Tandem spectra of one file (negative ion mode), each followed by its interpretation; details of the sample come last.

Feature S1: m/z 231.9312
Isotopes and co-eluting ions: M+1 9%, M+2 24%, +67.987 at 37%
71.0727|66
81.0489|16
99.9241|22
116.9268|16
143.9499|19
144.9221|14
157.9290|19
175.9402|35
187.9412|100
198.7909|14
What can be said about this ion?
Reads as inorganic or metal-containing ion. RT = 987 s Collision energy 21.5.

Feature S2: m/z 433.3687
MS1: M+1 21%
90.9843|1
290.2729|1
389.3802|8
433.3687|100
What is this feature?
The ion is C28H49O3-. RT = 985 s Collision energy 21.5.

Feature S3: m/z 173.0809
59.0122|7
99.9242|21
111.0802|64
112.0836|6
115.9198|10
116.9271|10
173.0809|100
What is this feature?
Reads as inorganic or metal-containing ion. This scan alone may not settle the call. RT = 975 s Collision energy 21.5.

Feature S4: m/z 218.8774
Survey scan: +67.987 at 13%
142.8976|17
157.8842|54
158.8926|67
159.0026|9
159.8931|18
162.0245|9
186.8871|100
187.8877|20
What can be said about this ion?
Reads as inorganic or metal-containing ion. RT = 983 s Collision energy 21.5.

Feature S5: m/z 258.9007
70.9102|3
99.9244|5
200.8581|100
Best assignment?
Reads as inorganic or metal-containing ion. RT = 975 s Collision energy 21.5.

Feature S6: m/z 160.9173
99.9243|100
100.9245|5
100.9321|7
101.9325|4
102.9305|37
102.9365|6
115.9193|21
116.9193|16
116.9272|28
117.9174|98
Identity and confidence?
Reads as inorganic or metal-containing ion. The spectrum may be mixed. RT = 979 s Collision energy 21.5.

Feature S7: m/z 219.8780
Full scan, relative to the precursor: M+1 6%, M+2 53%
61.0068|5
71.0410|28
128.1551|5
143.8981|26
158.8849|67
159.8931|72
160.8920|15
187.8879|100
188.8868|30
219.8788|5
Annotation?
Reads as inorganic or metal-containing ion. RT = 984 s Collision energy 21.5.

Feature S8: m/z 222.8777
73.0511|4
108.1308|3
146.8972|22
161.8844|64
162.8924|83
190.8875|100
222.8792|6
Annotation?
Reads as inorganic or metal-containing ion. RT = 984 s Collision energy 21.5.

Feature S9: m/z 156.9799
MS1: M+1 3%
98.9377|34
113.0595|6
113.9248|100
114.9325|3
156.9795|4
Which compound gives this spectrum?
Reads as inorganic or metal-containing ion. RT = 984 s Collision energy 21.5.

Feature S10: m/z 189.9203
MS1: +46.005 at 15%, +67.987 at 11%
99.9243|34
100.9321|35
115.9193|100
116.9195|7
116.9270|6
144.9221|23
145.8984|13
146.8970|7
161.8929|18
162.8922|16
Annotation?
Reads as inorganic or metal-containing ion. RT = 988 s Collision energy 21.5.

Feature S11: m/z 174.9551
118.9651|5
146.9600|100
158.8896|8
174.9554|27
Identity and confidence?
Reads as inorganic or metal-containing ion. This scan alone may not settle the call. RT = 985 s Collision energy 21.5.

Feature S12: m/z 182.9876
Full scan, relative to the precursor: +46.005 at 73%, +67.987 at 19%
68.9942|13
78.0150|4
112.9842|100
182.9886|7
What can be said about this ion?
Reads as inorganic or metal-containing ion. This scan alone may not settle the call. RT = 977 s Collision energy 21.5.

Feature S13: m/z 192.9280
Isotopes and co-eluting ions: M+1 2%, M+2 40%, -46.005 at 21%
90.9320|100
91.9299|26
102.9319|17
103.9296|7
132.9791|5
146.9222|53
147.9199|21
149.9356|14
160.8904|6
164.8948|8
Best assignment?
Reads as inorganic or metal-containing ion. RT = 988 s Collision energy 21.5.

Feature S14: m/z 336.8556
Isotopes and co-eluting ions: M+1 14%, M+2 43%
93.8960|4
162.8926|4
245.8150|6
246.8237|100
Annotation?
Reads as inorganic or metal-containing ion. RT = 982 s Collision energy 21.5.

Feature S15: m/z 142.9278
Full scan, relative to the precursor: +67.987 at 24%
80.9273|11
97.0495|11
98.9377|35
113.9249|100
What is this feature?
Reads as inorganic or metal-containing ion. RT = 979 s Collision energy 21.5.

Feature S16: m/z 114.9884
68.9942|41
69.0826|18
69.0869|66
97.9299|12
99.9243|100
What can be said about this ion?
Reads as inorganic or metal-containing ion. This scan alone may not settle the call. The spectrum may be mixed. RT = 977 s Collision energy 21.5.

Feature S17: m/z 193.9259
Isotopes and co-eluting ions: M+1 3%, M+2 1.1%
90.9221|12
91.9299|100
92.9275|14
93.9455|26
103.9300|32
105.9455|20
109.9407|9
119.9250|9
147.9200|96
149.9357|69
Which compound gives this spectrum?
Reads as inorganic or metal-containing ion. RT = 987 s Collision energy 21.5.

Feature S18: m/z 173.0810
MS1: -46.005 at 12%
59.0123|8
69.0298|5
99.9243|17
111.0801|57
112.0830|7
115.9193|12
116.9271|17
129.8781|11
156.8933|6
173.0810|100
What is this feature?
Reads as inorganic or metal-containing ion. This scan alone may not settle the call. RT = 986 s Collision energy 21.5.

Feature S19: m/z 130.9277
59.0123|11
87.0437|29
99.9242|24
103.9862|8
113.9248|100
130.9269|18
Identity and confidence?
Reads as inorganic or metal-containing ion. The spectrum may be mixed. RT = 988 s Collision energy 21.5.

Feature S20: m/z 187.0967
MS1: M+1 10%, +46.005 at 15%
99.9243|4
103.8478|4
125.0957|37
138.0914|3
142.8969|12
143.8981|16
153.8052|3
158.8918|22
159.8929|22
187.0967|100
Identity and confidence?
Reads as inorganic or metal-containing ion. This scan alone may not settle the call. RT = 983 s Collision energy 21.5.

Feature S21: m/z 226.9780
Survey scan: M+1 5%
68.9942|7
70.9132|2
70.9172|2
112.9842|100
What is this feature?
Reads as inorganic or metal-containing ion. This scan alone may not settle the call. RT = 977 s Collision energy 21.5.

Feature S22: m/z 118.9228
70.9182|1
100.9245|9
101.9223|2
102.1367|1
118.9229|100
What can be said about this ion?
Reads as inorganic or metal-containing ion. RT = 983 s Collision energy 21.5.

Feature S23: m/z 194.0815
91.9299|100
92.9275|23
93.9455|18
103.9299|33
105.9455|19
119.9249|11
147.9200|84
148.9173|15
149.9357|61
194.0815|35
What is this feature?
Reads as inorganic or metal-containing ion. The spectrum may be mixed. RT = 980 s Collision energy 21.5.

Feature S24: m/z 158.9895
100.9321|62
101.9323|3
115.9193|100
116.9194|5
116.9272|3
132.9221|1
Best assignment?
Reads as inorganic or metal-containing ion. The spectrum may be mixed. RT = 976 s Collision energy 21.5.

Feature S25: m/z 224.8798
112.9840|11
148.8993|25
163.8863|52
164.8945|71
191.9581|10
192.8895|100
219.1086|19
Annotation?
Reads as inorganic or metal-containing ion. RT = 981 s Collision energy 21.5.

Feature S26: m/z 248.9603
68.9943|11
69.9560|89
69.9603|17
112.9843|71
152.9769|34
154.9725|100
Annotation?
Reads as inorganic or metal-containing ion. RT = 979 s Collision energy 21.5.

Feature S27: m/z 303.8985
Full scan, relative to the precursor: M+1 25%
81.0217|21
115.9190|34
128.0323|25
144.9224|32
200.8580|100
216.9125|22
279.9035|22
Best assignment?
Reads as inorganic or metal-containing ion. RT = 978 s Collision energy 21.5.

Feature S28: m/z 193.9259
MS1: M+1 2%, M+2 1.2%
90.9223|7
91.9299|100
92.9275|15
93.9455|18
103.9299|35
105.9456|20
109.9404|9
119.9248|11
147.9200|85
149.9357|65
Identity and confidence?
Reads as inorganic or metal-containing ion. RT = 977 s Collision energy 21.5.

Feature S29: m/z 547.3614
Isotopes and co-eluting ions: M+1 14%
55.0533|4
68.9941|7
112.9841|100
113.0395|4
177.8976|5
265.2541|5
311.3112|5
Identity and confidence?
The ion is C30H50F3O5-. This ion alone may not settle the call. RT = 977 s Collision energy 21.5.

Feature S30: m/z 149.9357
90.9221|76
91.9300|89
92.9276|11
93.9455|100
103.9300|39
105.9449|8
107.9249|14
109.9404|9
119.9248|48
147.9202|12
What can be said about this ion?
Reads as inorganic or metal-containing ion. RT = 984 s Collision energy 21.5.

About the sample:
Source: Solanum lycopersicum
Acquired on: Thermo Q Exactive Plus Orbitrap
Preparation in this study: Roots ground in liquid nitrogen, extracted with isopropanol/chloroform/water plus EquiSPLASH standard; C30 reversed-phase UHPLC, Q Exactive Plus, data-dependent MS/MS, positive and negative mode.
Treatment: hypoxia (48 h waterlogging)
Strain: Moneymaker
Material: roots
Method: C30 reversed phase, negative mode
Extract: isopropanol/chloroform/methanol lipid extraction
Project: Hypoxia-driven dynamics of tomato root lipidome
